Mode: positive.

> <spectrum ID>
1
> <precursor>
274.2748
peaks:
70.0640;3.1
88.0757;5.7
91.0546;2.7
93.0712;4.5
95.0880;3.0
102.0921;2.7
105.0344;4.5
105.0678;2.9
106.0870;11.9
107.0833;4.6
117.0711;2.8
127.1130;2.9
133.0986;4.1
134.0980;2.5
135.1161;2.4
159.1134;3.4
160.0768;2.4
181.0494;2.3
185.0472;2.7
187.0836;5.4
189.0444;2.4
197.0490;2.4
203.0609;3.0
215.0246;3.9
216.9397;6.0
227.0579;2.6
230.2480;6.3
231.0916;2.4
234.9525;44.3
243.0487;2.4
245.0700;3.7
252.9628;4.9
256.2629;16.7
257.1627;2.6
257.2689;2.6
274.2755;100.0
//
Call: Tentative composition C16H36NO2+. Retention time: 5.3 min.

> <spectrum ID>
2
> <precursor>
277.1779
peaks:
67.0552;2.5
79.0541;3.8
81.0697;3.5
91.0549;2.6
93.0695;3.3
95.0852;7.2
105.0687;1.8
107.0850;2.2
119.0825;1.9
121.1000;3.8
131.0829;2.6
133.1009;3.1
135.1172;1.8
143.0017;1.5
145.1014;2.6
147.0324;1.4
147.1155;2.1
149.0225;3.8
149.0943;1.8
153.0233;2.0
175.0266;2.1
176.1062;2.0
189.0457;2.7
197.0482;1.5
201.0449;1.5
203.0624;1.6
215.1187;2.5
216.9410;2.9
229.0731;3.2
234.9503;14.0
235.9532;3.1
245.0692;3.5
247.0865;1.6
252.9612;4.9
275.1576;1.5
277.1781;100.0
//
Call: Tentative composition C17H25O3+. A better scan would help confirm this. Retention time: 5.3 min.

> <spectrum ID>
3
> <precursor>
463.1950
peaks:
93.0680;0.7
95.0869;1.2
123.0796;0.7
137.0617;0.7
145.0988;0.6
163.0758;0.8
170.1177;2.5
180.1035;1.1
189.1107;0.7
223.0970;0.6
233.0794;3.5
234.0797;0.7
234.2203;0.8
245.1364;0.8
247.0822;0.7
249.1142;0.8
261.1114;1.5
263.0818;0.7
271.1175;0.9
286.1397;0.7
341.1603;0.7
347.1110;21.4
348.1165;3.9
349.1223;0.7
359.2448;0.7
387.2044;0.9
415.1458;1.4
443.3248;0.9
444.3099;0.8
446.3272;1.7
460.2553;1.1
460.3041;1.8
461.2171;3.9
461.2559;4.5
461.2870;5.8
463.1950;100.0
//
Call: Tentative composition C22H32NaO9+. A better scan would help confirm this. Retention time: 5.3 min.
Annotated peaks: m/z 95.0869 C7H11+; m/z 347.1110 C16H20NaO7+; m/z 387.2044 C19H31O8+ loss of C3HNaO; m/z 463.1950 C22H32NaO9+ (precursor)

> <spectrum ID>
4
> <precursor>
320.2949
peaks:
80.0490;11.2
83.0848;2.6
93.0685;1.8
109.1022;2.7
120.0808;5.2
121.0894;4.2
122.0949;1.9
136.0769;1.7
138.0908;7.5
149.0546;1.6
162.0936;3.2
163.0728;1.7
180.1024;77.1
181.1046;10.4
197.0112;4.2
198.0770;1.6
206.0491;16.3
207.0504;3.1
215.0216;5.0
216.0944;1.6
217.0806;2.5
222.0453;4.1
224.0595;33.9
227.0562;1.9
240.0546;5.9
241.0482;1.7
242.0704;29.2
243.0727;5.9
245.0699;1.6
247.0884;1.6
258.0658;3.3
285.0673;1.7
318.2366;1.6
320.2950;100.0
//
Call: Tentative composition C21H38NO+. A better scan would help confirm this. Some main peaks are unassigned, so the spectrum may be mixed. Retention time: 5.3 min.

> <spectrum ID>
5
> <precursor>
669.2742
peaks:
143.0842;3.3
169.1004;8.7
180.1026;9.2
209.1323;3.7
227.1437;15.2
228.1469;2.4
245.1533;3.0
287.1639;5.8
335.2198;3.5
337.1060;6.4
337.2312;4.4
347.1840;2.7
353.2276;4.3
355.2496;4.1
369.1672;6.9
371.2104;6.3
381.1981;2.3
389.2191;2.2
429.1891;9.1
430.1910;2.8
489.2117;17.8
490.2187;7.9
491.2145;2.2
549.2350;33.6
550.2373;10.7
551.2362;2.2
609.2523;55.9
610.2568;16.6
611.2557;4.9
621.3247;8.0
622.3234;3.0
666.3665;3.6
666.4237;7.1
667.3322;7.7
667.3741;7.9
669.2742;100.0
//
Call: Likely formula C30H46O15 ([M+Na]+, ion C30H46NaO15+). Retention time: 5.3 min.
Annotated peaks: m/z 227.1437 C16H19O+; m/z 369.1672 C20H26NaO5+; m/z 371.2104 C19H31O7+; m/z 429.1891 C22H30NaO7+; m/z 489.2117 C24H34NaO9+; m/z 609.2523 C28H42NaO13+ loss of C2H4O2; m/z 669.2742 C30H46NaO15+ (precursor)

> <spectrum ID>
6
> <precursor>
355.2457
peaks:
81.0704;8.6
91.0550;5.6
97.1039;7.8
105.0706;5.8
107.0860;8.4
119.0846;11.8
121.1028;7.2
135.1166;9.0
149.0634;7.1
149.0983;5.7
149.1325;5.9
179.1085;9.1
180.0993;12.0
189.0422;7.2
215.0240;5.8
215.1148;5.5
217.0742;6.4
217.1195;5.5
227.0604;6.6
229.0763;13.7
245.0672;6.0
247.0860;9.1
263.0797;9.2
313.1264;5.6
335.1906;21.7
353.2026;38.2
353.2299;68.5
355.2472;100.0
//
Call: Tentative composition C20H35O5+. A better scan would help confirm this. Retention time: 5.3 min.

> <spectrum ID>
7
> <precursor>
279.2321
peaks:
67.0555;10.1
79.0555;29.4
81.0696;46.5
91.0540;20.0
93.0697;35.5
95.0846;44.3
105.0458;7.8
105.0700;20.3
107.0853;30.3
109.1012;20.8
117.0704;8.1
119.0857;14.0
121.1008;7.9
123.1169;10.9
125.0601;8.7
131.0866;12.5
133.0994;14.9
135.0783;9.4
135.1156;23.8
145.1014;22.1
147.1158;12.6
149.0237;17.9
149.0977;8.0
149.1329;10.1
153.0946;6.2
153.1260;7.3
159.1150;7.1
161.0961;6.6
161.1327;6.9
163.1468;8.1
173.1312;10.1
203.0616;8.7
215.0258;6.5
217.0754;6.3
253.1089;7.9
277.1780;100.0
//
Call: Tentative composition C18H31O2+. Retention time: 5.4 min.
Annotated peaks: m/z 67.0555 C5H7+; m/z 79.0555 C6H7+; m/z 81.0696 C6H9+; m/z 91.0540 C7H7+; m/z 93.0697 C7H9+; m/z 95.0846 C7H11+; m/z 105.0700 C8H9+; m/z 107.0853 C8H11+; m/z 109.1012 C8H13+; m/z 117.0704 C9H9+; m/z 119.0857 C9H11+; m/z 121.1008 C9H13+; m/z 123.1169 C9H15+; m/z 125.0601 C7H9O2+; m/z 131.0866 C10H11+; m/z 135.1156 C10H15+; m/z 145.1014 C11H13+; m/z 147.1158 C11H15+; m/z 149.0977 C10H13O+; m/z 149.1329 C11H17+; m/z 153.1260 C10H17O+; m/z 161.1327 C12H17+; m/z 163.1468 C12H19+

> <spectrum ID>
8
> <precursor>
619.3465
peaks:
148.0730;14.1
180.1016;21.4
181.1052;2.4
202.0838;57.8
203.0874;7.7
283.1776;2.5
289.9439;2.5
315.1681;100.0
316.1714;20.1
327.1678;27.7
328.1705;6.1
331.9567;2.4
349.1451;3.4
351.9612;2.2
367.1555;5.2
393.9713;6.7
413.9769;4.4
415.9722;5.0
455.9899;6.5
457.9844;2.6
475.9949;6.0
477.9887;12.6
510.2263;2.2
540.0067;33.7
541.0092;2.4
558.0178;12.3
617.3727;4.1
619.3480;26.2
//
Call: Tentatively Stercobilinogen, CCC1C(=O)NC(Cc2[nH]c(Cc3[nH]c(CC4NC(=O)C(C)C4CC)c(C)c3CCC(=O)O)c(CCC(=O)O)c2C)C1C (C33H48N4O6, [M+Na]+). A better scan would help confirm this. Retention time: 5.4 min.
Possible structures for C33H48N4O6 [M+Na]+ (probability): Stercobilinogen, CCC1C(=O)NC(Cc2[nH]c(Cc3[nH]c(CC4NC(=O)C(C)C4CC)c(C)c3CCC(=O)O)c(CCC(=O)O)c2C)C1C 0.66; other 0.34

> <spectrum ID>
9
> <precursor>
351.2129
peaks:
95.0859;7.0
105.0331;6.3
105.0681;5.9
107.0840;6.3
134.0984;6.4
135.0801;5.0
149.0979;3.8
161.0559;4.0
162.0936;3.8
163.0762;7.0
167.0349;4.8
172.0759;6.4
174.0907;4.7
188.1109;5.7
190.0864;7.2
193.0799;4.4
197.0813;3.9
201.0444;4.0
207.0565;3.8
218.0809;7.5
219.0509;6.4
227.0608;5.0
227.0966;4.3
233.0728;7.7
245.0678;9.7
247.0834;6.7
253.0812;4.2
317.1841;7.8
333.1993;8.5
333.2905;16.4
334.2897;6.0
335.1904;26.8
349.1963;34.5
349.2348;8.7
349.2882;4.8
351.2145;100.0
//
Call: Tentative composition C20H31O5+. A better scan would help confirm this. Retention time: 5.4 min.

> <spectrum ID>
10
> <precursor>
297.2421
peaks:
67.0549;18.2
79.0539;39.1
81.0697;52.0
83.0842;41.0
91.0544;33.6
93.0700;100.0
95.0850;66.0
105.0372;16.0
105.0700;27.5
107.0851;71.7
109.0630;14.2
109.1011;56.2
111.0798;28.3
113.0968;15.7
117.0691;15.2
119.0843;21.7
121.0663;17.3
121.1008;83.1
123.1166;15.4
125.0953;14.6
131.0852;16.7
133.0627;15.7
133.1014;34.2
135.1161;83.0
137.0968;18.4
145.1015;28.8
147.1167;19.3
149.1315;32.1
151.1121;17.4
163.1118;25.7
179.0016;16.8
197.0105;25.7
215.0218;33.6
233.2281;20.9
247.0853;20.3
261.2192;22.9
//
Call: Tentative composition C18H33O3+. A better scan would help confirm this. Retention time: 5.4 min.
Annotated peaks: m/z 67.0549 C5H7+; m/z 79.0539 C6H7+; m/z 81.0697 C6H9+; m/z 83.0842 C6H11+; m/z 91.0544 C7H7+; m/z 93.0700 C7H9+; m/z 95.0850 C7H11+; m/z 105.0700 C8H9+; m/z 107.0851 C8H11+; m/z 109.0630 C7H9O+; m/z 109.1011 C8H13+; m/z 111.0798 C7H11O+; m/z 113.0968 C7H13O+; m/z 117.0691 C9H9+; m/z 119.0843 C9H11+; m/z 121.0663 C8H9O+; m/z 121.1008 C9H13+; m/z 123.1166 C9H15+; m/z 125.0953 C8H13O+; m/z 131.0852 C10H11+; m/z 133.1014 C10H13+; m/z 135.1161 C10H15+; m/z 137.0968 C9H13O+; m/z 145.1015 C11H13+; m/z 147.1167 C11H15+; m/z 149.1315 C11H17+; m/z 151.1121 C10H15O+; m/z 163.1118 C11H15O+; m/z 233.2281 C17H29+ loss of CH2O2 + H2O; m/z 261.2192 C18H29O+ loss of 2 H2O

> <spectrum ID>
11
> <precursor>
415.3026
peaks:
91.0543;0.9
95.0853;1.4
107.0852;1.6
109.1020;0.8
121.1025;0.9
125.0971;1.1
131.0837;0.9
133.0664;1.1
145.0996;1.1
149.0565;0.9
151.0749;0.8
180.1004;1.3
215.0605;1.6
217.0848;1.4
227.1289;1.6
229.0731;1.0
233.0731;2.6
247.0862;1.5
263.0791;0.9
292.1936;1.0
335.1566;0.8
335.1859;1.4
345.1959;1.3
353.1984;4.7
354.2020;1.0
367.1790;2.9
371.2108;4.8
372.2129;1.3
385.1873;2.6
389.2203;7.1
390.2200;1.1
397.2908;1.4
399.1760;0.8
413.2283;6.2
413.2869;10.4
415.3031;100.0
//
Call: Neutral losses: H2O to 397.2908. By mass alone: 121.1025 C9H13+, 109.1020 C8H13+. Formula: undetermined. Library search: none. Retention time: 5.5 min.

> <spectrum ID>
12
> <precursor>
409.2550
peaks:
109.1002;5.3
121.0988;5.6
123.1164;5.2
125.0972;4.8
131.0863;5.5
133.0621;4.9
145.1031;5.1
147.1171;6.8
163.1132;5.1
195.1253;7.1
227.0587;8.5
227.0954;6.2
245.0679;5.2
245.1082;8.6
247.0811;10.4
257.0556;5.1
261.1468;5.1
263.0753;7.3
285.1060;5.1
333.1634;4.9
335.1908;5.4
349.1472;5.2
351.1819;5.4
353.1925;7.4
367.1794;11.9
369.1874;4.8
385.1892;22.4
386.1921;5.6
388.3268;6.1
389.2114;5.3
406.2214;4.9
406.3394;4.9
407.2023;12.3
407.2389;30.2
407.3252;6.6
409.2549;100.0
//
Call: Neutral losses: C4H8 to 353.1925. Formula: undetermined. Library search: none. Retention time: 5.5 min.

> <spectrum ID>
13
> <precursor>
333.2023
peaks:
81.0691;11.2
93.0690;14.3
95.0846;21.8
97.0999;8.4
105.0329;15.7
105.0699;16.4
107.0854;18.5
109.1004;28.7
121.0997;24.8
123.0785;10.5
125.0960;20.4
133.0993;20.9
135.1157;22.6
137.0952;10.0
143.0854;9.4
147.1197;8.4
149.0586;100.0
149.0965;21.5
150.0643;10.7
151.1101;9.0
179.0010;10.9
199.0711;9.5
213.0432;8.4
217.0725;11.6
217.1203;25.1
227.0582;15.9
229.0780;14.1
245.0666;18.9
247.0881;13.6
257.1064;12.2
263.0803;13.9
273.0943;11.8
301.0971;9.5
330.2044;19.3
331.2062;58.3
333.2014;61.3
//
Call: By mass alone: 97.0999 C7H13+. Formula: undetermined. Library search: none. Retention time: 5.5 min.

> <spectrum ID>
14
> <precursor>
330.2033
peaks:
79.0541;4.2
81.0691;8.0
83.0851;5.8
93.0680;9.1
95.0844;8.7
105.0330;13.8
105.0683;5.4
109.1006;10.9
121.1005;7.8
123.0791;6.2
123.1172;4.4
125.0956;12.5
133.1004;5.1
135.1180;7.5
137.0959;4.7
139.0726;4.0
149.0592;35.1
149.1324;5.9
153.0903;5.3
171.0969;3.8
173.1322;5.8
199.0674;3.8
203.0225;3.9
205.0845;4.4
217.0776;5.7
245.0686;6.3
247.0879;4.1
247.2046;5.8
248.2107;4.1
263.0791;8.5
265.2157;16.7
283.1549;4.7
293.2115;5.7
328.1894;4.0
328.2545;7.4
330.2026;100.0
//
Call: Tentative composition C20H28NO3+. A better scan would help confirm this. Retention time: 5.6 min.
Annotated peaks: m/z 79.0541 C6H7+; m/z 81.0691 C6H9+; m/z 83.0851 C6H11+; m/z 95.0844 C7H11+; m/z 105.0330 C7H5O+; m/z 105.0683 C8H9+; m/z 109.1006 C8H13+; m/z 121.1005 C9H13+; m/z 123.0791 C8H11O+; m/z 123.1172 C9H15+; m/z 125.0956 C8H13O+; m/z 133.1004 C10H13+; m/z 135.1180 C10H15+; m/z 137.0959 C9H13O+; m/z 149.0592 C9H9O2+; m/z 149.1324 C11H17+; m/z 153.0903 C9H13O2+; m/z 173.1322 C13H17+; m/z 205.0845 C12H13O3+; m/z 247.2046 C17H27O+ loss of C3HNO2

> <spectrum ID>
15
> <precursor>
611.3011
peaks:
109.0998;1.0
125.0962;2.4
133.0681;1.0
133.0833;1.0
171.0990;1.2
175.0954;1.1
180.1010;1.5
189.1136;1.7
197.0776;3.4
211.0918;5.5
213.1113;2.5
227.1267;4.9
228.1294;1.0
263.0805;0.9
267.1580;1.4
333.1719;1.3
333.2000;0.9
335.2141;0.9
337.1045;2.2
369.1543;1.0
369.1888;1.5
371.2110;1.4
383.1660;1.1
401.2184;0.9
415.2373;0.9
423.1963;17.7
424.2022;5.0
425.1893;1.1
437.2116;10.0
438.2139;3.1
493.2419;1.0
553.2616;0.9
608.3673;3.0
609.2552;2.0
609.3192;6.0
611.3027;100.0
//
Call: Tentative composition C29H48NaO12+. Retention time: 5.6 min.
Annotated peaks: m/z 125.0962 C8H13O+; m/z 171.0990 C7H16NaO3+; m/z 175.0954 C8H15O4+; m/z 189.1136 C9H17O4+; m/z 197.0776 C8H14NaO4+; m/z 211.0918 C9H16NaO4+; m/z 333.1719 C19H25O5+; m/z 371.2110 C19H31O7+; m/z 415.2373 C21H35O8+; m/z 423.1963 C20H32NaO8+; m/z 437.2116 C21H34NaO8+; m/z 611.3027 C29H48NaO12+ (precursor)

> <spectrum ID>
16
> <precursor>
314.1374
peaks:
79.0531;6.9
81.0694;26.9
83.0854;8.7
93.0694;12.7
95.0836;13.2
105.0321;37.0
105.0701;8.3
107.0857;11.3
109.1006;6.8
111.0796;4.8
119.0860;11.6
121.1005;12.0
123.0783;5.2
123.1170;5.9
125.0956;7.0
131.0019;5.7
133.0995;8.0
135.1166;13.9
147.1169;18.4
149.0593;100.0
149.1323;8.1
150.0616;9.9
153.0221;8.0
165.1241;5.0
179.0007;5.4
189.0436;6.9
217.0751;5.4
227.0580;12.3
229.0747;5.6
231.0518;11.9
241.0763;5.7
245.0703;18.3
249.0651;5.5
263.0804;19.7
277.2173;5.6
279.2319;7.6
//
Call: Candidate ion formulas, none certain: C18H20NO4+ 0.53. If right, neutral C18H19NO4, [M+H]+. Under C18H20NO4+: fragment formulas: 149.0593 C9H9O2+, 147.1169 C11H15+, 135.1166 C10H15+, 133.0995 C10H13+, 125.0956 C8H13O+, 123.1170 C9H15+, 121.1005 C9H13+, 119.0860 C9H11+, 111.0796 C7H11O+, 109.1006 C8H13+, 107.0857 C8H11+, 105.0701 C8H9+, 105.0321 C7H5O+, 93.0694 C7H9+, 83.0854 C6H11+, 81.0694 C6H9+, 79.0531 C6H7+. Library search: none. Retention time: 5.6 min.

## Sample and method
Sample origin: Homo sapiens
Instrument: impact
Study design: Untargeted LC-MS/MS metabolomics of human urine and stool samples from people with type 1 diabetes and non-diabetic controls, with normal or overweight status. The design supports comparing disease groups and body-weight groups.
Sample: material: Urine; method: C18 RP-UHPLC, positive mode, Bruker Maxis Impact
Project: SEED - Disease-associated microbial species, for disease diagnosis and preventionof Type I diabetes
